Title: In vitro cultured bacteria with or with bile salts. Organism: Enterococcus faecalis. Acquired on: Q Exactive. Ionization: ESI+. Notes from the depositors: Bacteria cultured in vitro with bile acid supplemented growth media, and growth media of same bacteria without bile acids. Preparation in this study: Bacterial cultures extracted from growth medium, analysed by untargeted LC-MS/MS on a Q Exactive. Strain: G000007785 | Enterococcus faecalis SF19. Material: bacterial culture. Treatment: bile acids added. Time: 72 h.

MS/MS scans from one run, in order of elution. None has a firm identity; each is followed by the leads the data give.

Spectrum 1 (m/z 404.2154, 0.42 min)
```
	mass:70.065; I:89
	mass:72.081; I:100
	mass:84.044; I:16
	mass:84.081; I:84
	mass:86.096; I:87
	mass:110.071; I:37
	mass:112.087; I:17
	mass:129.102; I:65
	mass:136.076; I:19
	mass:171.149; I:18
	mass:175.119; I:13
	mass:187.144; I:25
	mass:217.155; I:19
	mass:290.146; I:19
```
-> By mass alone: 171.149 C9H19N2O+, 136.076 C8H10NO+, 129.102 C6H13N2O+, 112.087 C5H10N3+, 110.071 C5H8N3+, 86.096 C5H12N+, 84.081 C5H10N+, 84.044 C4H6NO+, 72.081 C4H10N+, 70.065 C4H8N+. Often a marker: 136.076 (tyrosine immonium), 110.071 (histidine immonium), 86.096 (leucine or isoleucine immonium); isomers are possible.

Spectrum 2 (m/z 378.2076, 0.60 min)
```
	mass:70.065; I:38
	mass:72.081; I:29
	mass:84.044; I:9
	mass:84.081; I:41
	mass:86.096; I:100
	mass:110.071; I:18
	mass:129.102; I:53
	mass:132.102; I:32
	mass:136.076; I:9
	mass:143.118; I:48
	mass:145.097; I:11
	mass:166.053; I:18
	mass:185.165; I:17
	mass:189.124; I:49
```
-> By mass alone: 145.097 C6H13N2O2+, 143.118 C7H15N2O+, 136.076 C8H10NO+, 132.102 C6H14NO2+, 129.102 C6H13N2O+, 110.071 C5H8N3+, 86.096 C5H12N+, 84.081 C5H10N+, 84.044 C4H6NO+, 72.081 C4H10N+, 70.065 C4H8N+. Often a marker: 110.071 (histidine immonium), 86.096 (leucine or isoleucine immonium), 84.081 (lysine or pipecolate immonium); isomers are possible.

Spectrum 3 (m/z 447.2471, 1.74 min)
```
	mass:70.065; I:89; ann:C4H8N+
	mass:72.081; I:75; ann:C4H10N+
	mass:74.060; I:11; ann:C3H8NO+
	mass:84.044; I:13; ann:C4H6NO+
	mass:84.081; I:17; ann:C5H10N+
	mass:86.097; I:100; ann:C5H12N+
	mass:110.072; I:16; ann:C5H8N3+
	mass:129.102; I:20; ann:C6H13N2O+
	mass:130.050; I:9; ann:C5H8NO3+
	mass:148.061; I:11; ann:C5H10NO4+
	mass:173.129; I:13; ann:C8H17N2O2+
	mass:183.149; I:18; ann:C10H19N2O+
	mass:187.108; I:17; ann:C8H15N2O3+
	mass:201.124; I:10; ann:C9H17N2O3+
```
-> Ion C19H35N4O8+, likely [M+H]+ of C19H34N4O8; structure open. Estimated probability 0.80.

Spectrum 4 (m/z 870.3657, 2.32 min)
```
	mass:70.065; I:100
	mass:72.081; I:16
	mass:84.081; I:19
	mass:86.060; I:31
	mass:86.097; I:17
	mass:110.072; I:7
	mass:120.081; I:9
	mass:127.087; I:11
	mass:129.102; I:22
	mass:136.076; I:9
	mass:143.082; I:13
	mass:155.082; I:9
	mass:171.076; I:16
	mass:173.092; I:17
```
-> By mass alone: 173.092 C7H13N2O3+, 171.076 C7H11N2O3+, 155.082 C7H11N2O2+, 143.082 C6H11N2O2+, 136.076 C8H10NO+, 129.102 C6H13N2O+, 127.087 C6H11N2O+, 120.081 C8H10N+, 110.072 C5H8N3+, 86.097 C5H12N+, 86.060 C4H8NO+, 84.081 C5H10N+, 72.081 C4H10N+, 70.065 C4H8N+. Often a marker: 86.097 (leucine or isoleucine immonium), 84.081 (lysine or pipecolate immonium), 70.065 (proline immonium); isomers are possible.

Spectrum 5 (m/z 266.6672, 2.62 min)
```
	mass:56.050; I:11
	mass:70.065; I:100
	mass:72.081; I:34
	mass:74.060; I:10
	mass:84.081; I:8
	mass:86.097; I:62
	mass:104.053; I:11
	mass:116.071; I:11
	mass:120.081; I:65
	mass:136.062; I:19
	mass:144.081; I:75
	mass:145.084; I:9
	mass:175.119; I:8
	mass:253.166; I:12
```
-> By mass alone: 56.050 C3H6N+.

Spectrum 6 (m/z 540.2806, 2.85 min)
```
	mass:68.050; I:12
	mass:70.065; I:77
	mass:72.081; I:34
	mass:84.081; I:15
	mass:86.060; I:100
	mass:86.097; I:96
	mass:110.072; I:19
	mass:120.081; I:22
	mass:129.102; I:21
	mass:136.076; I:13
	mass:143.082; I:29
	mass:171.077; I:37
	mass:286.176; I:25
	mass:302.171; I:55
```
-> By mass alone: 171.077 C7H11N2O3+, 143.082 C6H11N2O2+, 136.076 C8H10NO+, 129.102 C6H13N2O+, 120.081 C8H10N+, 110.072 C5H8N3+, 86.097 C5H12N+, 86.060 C4H8NO+, 84.081 C5H10N+, 72.081 C4H10N+, 70.065 C4H8N+, 68.050 C4H6N+. Often a marker: 120.081 (phenylalanine immonium), 110.072 (histidine immonium), 86.097 (leucine or isoleucine immonium); isomers are possible.

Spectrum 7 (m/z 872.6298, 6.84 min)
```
	mass:69.070; I:8; ann:C5H9+
	mass:81.070; I:7; ann:C6H9+
	mass:83.086; I:6; ann:C6H11+
	mass:87.044; I:4; ann:C4H7O2+
	mass:89.060; I:28; ann:C4H9O2+
	mass:133.086; I:15; ann:C6H13O3+
	mass:177.113; I:5; ann:C8H17O4+
	mass:309.279; I:100; ann:C20H37O2+
	mass:310.282; I:21
	mass:327.967; I:5
	mass:373.283; I:4
	mass:409.463; I:4
	mass:548.803; I:4
	mass:572.536; I:4
```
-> Ion C44H90NO15+, likely [M+NH4]+ of C44H86O15; structure open. Estimated probability 0.89.
Structure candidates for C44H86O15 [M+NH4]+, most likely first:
0.20 CCCCCCCCC=CCCCCCCCC(=O)OCCOCCOCCOCCOCCOCCOCCOCCOCCOCCOCCOCCOCCO (in silico)
0.80 none of these

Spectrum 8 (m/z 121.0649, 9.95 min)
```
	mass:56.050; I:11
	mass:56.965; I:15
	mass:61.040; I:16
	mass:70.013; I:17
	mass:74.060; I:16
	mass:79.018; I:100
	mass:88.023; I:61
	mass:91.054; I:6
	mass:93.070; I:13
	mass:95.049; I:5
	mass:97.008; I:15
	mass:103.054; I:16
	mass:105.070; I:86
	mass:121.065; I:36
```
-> Ion formula C8H9O+; adduct and structure open.
